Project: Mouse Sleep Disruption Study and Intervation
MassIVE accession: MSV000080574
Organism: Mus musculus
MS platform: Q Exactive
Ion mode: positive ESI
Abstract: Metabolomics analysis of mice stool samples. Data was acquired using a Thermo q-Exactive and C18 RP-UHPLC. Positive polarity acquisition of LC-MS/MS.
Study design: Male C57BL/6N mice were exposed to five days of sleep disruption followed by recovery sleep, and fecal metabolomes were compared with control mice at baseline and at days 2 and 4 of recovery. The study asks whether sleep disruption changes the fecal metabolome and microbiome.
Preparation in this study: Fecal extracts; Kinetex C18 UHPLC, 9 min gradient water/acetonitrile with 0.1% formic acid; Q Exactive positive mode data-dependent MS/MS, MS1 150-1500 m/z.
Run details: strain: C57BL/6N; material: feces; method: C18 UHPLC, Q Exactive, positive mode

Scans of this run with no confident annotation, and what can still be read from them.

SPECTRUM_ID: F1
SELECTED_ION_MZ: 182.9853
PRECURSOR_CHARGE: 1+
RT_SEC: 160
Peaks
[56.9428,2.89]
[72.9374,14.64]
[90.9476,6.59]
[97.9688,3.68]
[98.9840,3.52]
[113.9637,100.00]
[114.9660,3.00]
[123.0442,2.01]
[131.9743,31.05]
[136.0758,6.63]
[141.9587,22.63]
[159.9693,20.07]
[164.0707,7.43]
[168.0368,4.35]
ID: Likely inorganic or metal-containing ion.

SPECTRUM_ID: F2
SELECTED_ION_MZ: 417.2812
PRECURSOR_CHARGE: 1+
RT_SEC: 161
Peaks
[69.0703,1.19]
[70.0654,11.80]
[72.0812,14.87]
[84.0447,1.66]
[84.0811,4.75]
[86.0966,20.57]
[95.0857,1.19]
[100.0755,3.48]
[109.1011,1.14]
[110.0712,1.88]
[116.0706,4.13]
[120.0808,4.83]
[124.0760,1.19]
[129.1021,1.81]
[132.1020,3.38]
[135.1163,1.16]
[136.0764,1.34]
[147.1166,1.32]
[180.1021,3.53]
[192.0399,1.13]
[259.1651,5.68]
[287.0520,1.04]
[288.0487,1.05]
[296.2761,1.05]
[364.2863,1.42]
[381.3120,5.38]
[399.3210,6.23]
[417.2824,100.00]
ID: By mass alone: 147.1166 C11H15+, 136.0764 C8H10NO+, 135.1163 C10H15+, 120.0808 C8H10N+, 116.0706 C5H10NO2+, 109.1011 C8H13+, 95.0857 C7H11+, 86.0966 C5H12N+, 84.0811 C5H10N+, 84.0447 C4H6NO+, 72.0812 C4H10N+, 70.0654 C4H8N+, 69.0703 C5H9+. No formula scored well. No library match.

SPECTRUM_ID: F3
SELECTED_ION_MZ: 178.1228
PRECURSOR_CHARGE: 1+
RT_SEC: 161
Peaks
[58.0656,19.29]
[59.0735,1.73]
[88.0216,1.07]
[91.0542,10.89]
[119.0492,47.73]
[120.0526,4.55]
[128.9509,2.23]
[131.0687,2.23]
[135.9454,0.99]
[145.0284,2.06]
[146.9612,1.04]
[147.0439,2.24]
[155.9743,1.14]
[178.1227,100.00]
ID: Ion formula C11H16NO+; adduct and structure open. This scan alone may not settle the call.
Peak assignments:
58.0656 = C3H8N+
91.0542 = C7H7+ (loss of C4H9NO)
119.0492 = C8H7O+ (loss of C3H9N)
178.1227 = C11H16NO+ (precursor)
Ranked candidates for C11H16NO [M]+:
(2-formylphenyl)methyl-trimethylazanium, C[N+](C)(C)Cc1ccccc1C=O: 0.14
trimethyl(phenacyl)azanium, C[N+](C)(C)CC(=O)c1ccccc1: 0.08
(3-formylphenyl)methyl-trimethylazanium, C[N+](C)(C)Cc1cccc(C=O)c1: 0.05
other: 0.73

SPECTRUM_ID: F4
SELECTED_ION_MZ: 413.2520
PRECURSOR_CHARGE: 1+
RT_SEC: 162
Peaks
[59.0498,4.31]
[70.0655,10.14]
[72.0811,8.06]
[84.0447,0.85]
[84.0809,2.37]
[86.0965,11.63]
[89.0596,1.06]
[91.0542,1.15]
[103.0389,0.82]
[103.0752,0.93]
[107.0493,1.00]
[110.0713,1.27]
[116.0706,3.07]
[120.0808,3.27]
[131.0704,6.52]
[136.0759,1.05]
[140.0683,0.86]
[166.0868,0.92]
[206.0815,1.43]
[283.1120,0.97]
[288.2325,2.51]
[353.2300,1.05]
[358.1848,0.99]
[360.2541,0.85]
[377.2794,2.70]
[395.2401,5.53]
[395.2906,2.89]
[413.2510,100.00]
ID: Mass differences fit H2O to 395.2401. By mass alone: 120.0808 C8H10N+, 116.0706 C5H10NO2+, 103.0389 C4H7O3+, 91.0542 C7H7+, 89.0596 C4H9O2+, 86.0965 C5H12N+, 84.0809 C5H10N+, 84.0447 C4H6NO+, 72.0811 C4H10N+, 70.0655 C4H8N+, 59.0498 C3H7O+. No formula scored well. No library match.

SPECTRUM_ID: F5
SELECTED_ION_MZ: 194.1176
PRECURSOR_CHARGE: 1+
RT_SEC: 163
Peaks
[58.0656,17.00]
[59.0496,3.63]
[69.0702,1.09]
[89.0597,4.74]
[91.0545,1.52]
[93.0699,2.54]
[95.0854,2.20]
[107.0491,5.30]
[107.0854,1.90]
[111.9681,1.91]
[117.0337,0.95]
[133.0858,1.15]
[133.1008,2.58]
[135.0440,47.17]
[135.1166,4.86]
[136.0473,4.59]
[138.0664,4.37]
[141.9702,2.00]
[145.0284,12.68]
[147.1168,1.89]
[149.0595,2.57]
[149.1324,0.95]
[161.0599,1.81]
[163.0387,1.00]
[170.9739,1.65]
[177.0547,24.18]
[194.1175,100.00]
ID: Ion formula probably C11H16NO2+.
Peak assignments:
58.0656 = C3H8N+
59.0496 = C3H7O+
93.0699 = C7H9+
95.0854 = C7H11+ (loss of C4H5NO2)
107.0491 = C7H7O+ (loss of C4H9NO)
107.0854 = C8H11+ (loss of C3H5NO2)
133.1008 = C10H13+ (loss of CH3NO2)
135.0440 = C8H7O2+ (loss of C3H9N)
135.1166 = C10H15+ (loss of CHNO2)
149.0595 = C9H9O2+ (loss of C2H7N)
194.1175 = C11H16NO2+ (precursor)
Ranked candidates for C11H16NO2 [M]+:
(4-carboxyphenyl)methyl-trimethylazanium, C[N+](C)(C)Cc1ccc(C(=O)O)cc1: 0.16
other: 0.84

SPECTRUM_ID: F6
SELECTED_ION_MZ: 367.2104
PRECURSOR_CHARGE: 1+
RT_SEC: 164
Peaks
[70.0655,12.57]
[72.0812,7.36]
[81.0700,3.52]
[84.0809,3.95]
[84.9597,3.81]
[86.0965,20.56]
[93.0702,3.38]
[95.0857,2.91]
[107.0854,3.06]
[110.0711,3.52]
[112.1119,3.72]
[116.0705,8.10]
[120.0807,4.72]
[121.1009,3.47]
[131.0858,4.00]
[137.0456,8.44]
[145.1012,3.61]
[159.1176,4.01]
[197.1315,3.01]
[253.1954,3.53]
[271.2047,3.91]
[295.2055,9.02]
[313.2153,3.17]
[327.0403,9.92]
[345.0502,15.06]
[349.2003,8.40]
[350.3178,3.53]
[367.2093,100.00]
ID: Mass differences fit H2O to 349.2003. By mass alone: 159.1176 C12H15+, 145.1012 C11H13+, 131.0858 C10H11+, 121.1009 C9H13+, 120.0807 C8H10N+, 116.0705 C5H10NO2+, 112.1119 C7H14N+, 107.0854 C8H11+, 95.0857 C7H11+, 93.0702 C7H9+, 86.0965 C5H12N+, 84.0809 C5H10N+, 81.0700 C6H9+, 72.0812 C4H10N+, 70.0655 C4H8N+. No formula scored well. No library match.

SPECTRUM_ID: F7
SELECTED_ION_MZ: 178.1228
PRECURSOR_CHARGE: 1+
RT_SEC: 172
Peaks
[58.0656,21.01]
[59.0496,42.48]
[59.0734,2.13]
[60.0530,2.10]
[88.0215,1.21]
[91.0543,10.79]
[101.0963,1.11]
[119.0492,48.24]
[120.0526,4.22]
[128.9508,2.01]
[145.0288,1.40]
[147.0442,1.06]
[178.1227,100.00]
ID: [M]+ of C11H16NO, probably trimethyl(phenacyl)azanium, C[N+](C)(C)CC(=O)c1ccccc1.
Peak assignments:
58.0656 = C3H8N+ dimethyliminium
59.0496 = C3H7O+
91.0543 = C7H7+ (loss of C4H9NO)
119.0492 = C8H7O+ (*CC(=O)c1ccccc1)
178.1227 = C11H16NO+ (precursor)
Ranked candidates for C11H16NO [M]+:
trimethyl(phenacyl)azanium, C[N+](C)(C)CC(=O)c1ccccc1: 0.73
other: 0.27

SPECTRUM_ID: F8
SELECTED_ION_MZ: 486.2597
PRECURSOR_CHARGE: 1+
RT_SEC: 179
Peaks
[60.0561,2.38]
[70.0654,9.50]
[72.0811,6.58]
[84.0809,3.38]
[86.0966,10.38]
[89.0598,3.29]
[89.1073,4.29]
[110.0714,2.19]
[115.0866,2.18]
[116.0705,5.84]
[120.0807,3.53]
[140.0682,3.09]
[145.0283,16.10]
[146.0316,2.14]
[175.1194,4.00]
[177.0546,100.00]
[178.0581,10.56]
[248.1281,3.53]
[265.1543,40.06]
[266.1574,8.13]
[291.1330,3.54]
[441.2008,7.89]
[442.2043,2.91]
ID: By mass alone: 116.0705 C5H10NO2+, 86.0966 C5H12N+, 72.0811 C4H10N+, 70.0654 C4H8N+. Tentative formulas, best first: C26H36N3O6+, score 0.18. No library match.

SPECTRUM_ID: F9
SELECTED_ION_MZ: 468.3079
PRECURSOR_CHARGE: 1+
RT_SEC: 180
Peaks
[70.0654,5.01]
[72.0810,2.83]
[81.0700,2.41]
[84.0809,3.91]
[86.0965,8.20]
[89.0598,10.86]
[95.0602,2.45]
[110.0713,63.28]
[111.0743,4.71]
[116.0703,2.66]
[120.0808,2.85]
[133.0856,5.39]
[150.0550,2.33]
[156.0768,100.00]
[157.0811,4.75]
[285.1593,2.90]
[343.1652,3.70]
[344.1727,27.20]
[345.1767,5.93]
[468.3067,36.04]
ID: Ion C24H42N3O6+, likely [M+H]+ of C24H41N3O6; structure open. Class: Carboxylic acids and derivatives. This scan alone may not settle the call.
Peak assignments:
70.0654 = C4H8N+
86.0965 = C5H12N+
110.0713 = C5H8N3+
156.0768 = C6H10N3O2+
468.3067 = C24H42N3O6+ (precursor)

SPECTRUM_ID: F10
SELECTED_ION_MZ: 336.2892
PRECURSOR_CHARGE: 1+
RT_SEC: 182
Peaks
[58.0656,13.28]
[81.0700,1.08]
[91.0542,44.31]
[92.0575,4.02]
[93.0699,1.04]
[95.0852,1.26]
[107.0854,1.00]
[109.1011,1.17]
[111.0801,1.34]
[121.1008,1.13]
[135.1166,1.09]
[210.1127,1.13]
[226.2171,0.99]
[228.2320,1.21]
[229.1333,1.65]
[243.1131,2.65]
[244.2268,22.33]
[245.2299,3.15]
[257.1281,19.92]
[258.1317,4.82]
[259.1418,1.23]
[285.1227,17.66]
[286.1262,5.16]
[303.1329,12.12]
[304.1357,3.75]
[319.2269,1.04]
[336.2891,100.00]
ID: Ion C21H38NO2+, likely [M]+ of C21H38NO2; structure open. Class: Benzene and substituted derivatives.
Peak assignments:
58.0656 = C3H8N+
91.0542 = C7H7+
244.2268 = C14H30NO2+ (loss of C7H8)
336.2891 = C21H38NO2+ (precursor)
Ranked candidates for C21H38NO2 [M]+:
C[N+](C)(CCCCCCCCCCC(O)CO)Cc1ccccc1 (in silico): 0.17
other: 0.83

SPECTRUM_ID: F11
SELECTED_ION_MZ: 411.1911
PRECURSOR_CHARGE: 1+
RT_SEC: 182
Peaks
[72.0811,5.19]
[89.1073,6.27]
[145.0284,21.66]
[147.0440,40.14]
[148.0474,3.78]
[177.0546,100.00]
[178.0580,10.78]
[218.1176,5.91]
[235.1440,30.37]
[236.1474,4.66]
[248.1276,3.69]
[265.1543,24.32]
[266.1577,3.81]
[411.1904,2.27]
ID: [M+H]+ of C23H26N2O5, probably COc1cc(C=CC(=O)NCCCCNC(=O)C=Cc2ccc(O)cc2)ccc1O. Class: Cinnamic acids and derivatives.
Peak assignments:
72.0811 = C4H10N+
89.1073 = C4H13N2+
145.0284 = C9H5O2+
147.0440 = C9H7O2+ coumaroyl acylium
177.0546 = C10H9O3+ feruloyl acylium
218.1176 = C13H16NO2+ (*CCCCNC(=O)C=Cc1ccc(O)cc1)
235.1440 = C13H19N2O2+ (*NCCCCNC(=O)C=Cc1ccc(O)cc1)
265.1543 = C14H21N2O3+
411.1904 = C23H27N2O5+ (precursor)
Ranked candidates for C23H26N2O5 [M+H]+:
COc1cc(C=CC(=O)NCCCCNC(=O)C=Cc2ccc(O)cc2)ccc1O: 0.72
Coumaroyl feruloylputrescine, COc1cc(C=CC(=O)N(CCCCN)C(=O)C=Cc2ccc(O)cc2)ccc1O: 0.04
other: 0.24

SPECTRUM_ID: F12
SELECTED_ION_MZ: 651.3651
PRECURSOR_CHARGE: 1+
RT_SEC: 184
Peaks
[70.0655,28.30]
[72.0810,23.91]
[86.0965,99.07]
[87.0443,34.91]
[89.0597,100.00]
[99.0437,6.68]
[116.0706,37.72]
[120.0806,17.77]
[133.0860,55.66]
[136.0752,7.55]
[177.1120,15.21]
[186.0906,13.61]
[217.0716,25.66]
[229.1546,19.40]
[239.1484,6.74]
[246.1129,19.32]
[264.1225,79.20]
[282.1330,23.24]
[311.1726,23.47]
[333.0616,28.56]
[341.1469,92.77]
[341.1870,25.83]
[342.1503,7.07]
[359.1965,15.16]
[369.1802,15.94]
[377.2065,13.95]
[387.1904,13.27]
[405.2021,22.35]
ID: Ion formula probably C29H52N6NaO9+. This ion alone may not settle the call.
Peak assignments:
70.0655 = C4H8N+
72.0810 = C4H10N+
86.0965 = C5H12N+
87.0443 = C4H7O2+
89.0597 = C4H9O2+
99.0437 = C5H7O2+
116.0706 = C5H10NO2+
120.0806 = C8H10N+
133.0860 = C6H13O3+
136.0752 = C8H10NO+
186.0906 = C12H12NO+
229.1546 = C11H21N2O3+
246.1129 = C14H16NO3+
369.1802 = C19H26N2NaO4+
387.1904 = C19H28N2NaO5+

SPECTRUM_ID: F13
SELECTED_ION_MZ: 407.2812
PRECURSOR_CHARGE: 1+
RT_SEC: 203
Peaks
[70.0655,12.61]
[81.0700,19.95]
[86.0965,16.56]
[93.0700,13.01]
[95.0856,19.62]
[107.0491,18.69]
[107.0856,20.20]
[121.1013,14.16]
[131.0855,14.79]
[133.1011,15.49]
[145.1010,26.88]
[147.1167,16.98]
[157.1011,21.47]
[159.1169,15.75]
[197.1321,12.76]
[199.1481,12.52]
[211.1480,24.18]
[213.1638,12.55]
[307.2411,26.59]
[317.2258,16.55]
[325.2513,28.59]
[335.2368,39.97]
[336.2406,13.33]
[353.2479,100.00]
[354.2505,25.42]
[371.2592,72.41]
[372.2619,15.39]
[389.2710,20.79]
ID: Mass differences fit H2O to 389.2710, 2 H2O to 371.2592. By mass alone: 159.1169 C12H15+, 157.1011 C12H13+, 147.1167 C11H15+, 145.1010 C11H13+, 133.1011 C10H13+, 131.0855 C10H11+, 121.1013 C9H13+, 107.0856 C8H11+, 95.0856 C7H11+, 93.0700 C7H9+, 86.0965 C5H12N+, 81.0700 C6H9+, 70.0655 C4H8N+. Tentative formulas, best first: C23H40N2O2P+, score 0.09. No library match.

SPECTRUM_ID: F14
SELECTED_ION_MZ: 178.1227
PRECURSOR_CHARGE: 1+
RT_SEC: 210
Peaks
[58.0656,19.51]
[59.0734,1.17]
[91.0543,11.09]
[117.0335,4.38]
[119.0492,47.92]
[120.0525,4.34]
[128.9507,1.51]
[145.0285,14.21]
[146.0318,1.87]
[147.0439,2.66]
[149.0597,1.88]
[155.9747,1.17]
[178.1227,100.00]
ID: Ion formula C11H16NO+; adduct and structure open. This scan alone may not settle the call.
Peak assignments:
58.0656 = C3H8N+
91.0543 = C7H7+ (loss of C4H9NO)
119.0492 = C8H7O+ (loss of C3H9N)
178.1227 = C11H16NO+ (precursor)
Ranked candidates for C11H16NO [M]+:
(2-formylphenyl)methyl-trimethylazanium, C[N+](C)(C)Cc1ccccc1C=O: 0.28
trimethyl(phenacyl)azanium, C[N+](C)(C)CC(=O)c1ccccc1: 0.16
(3-formylphenyl)methyl-trimethylazanium, C[N+](C)(C)Cc1cccc(C=O)c1: 0.10
other: 0.46

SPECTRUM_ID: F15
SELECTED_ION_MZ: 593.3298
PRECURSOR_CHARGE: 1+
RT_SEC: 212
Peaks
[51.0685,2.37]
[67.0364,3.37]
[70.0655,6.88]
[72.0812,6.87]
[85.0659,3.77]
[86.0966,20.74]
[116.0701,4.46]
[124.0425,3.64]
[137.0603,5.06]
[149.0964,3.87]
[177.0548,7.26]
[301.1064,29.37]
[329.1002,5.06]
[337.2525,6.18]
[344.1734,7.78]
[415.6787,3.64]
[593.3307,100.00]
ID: Ion formula probably C33H45N4O6+. This scan alone may not settle the call.
Peak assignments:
70.0655 = C4H8N+
72.0812 = C4H10N+
86.0966 = C5H12N+
116.0701 = C5H10NO2+
137.0603 = C8H9O2+
149.0964 = C10H13O+
177.0548 = C10H9O3+
337.2525 = C24H33O+
593.3307 = C33H45N4O6+ (precursor)
Ranked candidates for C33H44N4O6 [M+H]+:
CCC1=C(C)C(Cc2[nH]c(C=C3N=C(CC4NC(=O)C(C)C4CC)C(C)=C3CCC(=O)O)c(CCC(=O)O)c2C)NC1=O (in silico): 0.10
other: 0.90

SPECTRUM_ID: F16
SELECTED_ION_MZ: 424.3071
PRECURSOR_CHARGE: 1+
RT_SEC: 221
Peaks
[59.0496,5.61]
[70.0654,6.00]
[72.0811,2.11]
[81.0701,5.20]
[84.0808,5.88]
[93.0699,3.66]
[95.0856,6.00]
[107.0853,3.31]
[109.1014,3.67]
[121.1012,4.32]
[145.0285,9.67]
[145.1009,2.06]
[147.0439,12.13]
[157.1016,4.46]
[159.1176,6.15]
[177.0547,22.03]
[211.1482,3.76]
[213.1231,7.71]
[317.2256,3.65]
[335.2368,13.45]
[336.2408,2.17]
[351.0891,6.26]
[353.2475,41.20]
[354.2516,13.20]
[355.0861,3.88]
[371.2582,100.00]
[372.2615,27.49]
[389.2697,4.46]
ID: Ion C24H42NO5+, likely [M+NH4]+ of C24H38O5; structure open. This scan alone may not settle the call.
Peak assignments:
59.0496 = C3H7O+
81.0701 = C6H9+
95.0856 = C7H11+
121.1012 = C9H13+
145.0285 = C9H5O2+
147.0439 = C9H7O2+
157.1016 = C12H13+
159.1176 = C12H15+
177.0547 = C10H9O3+
335.2368 = C24H31O+ (loss of H11NO4)
353.2475 = C24H33O2+ (loss of H9NO3)
371.2582 = C24H35O3+ (loss of 2 H2O + NH3)
389.2697 = C24H37O4+ (loss of H2O + NH3)
Ranked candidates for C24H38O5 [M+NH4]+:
7-Ketodeoxycholic acid, CC(CCC(=O)O)C1CCC2C3C(=O)CC4CC(O)CCC4(C)C3CC(O)C12C: 0.13
CC(CCC(=O)O)C1CCC2C3C(O)CC4CC(O)CCC4(C)C3C(=O)CC12C: 0.03
CC(CCC(=O)O)C1CCC2C3C(O)C(=O)C4CC(O)CCC4(C)C3CCC12C: 0.03
other: 0.81

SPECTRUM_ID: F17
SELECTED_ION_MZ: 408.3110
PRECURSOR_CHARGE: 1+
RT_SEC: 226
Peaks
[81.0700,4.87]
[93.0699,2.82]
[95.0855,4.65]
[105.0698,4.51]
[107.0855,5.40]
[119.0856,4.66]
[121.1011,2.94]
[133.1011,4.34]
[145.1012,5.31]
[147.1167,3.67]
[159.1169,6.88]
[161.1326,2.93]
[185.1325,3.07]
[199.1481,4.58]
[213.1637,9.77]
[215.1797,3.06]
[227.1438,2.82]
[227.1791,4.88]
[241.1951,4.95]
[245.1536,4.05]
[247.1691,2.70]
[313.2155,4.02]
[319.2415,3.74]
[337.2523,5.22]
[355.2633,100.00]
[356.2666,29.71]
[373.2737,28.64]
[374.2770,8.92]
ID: Tentatively 7alpha-hydroxy-3-oxo-5beta-cholan-24-oate, CC(CCC(=O)O)C1CCC2C3C(O)CC4CC(=O)CCC4(C)C3CCC12C or a related isomer (C24H38O4, [M+NH4]+).
Peak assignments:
81.0700 = C6H9+
95.0855 = C7H11+
105.0698 = C8H9+
107.0855 = C8H11+
119.0856 = C9H11+
133.1011 = C10H13+
145.1012 = C11H13+
159.1169 = C12H15+
199.1481 = C15H19+
213.1637 = C16H21+
313.2155 = C21H29O2+ (loss of C3H13NO2)
337.2523 = C24H33O+ (loss of H9NO3)
355.2633 = C24H35O2+ (loss of 2 H2O + NH3)
373.2737 = C24H37O3+ (loss of H2O + NH3)
Ranked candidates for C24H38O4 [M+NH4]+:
Apocholic acid, CC(CCC(=O)O)C1CCC2=C3CCC4CC(O)CCC4(C)C3CC(O)C21C: 0.30
7alpha-hydroxy-3-oxo-5beta-cholan-24-oate, CC(CCC(=O)O)C1CCC2C3C(O)CC4CC(=O)CCC4(C)C3CCC12C: 0.12
other: 0.58

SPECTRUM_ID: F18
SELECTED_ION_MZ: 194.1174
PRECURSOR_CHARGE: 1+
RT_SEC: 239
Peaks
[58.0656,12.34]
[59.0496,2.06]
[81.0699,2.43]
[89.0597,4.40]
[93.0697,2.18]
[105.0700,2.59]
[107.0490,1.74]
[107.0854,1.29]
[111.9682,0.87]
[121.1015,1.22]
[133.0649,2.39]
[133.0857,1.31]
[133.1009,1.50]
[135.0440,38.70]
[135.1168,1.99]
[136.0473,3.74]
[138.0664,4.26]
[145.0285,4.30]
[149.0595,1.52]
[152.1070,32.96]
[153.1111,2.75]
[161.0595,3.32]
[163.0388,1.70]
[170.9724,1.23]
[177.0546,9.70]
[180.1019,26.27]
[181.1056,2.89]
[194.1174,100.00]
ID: Ion formula probably C11H16NO2+.
Peak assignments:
58.0656 = C3H8N+
59.0496 = C3H7O+
81.0699 = C6H9+
93.0697 = C7H9+
105.0700 = C8H9+ (loss of C3H7NO2)
107.0490 = C7H7O+ (loss of C4H9NO)
133.0649 = C9H9O+ (loss of C2H7NO)
135.0440 = C8H7O2+ (loss of C3H9N)
135.1168 = C10H15+ (loss of CHNO2)
152.1070 = C9H14NO+ (loss of C2H2O)
180.1019 = C10H14NO2+ (loss of CH2)
194.1174 = C11H16NO2+ (precursor)

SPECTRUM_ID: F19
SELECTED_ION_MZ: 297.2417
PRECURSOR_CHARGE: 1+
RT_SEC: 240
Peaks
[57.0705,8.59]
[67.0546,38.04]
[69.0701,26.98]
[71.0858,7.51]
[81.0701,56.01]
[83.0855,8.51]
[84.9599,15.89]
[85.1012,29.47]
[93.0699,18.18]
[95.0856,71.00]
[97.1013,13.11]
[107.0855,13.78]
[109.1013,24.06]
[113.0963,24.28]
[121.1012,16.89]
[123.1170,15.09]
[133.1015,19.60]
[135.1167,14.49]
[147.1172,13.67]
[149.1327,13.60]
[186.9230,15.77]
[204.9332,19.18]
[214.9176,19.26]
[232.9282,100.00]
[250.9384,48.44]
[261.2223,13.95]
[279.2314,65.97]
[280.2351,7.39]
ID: Ion formula C18H33O3+; adduct and structure open.
Peak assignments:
57.0705 = C4H9+
67.0546 = C5H7+
69.0701 = C5H9+
71.0858 = C5H11+
81.0701 = C6H9+
83.0855 = C6H11+
85.1012 = C6H13+
93.0699 = C7H9+
95.0856 = C7H11+
97.1013 = C7H13+
107.0855 = C8H11+
109.1013 = C8H13+
113.0963 = C7H13O+
121.1012 = C9H13+
123.1170 = C9H15+
133.1015 = C10H13+
135.1167 = C10H15+
147.1172 = C11H15+
149.1327 = C11H17+
261.2223 = C18H29O+ (loss of 2 H2O)
279.2314 = C18H31O2+ (loss of H2O)
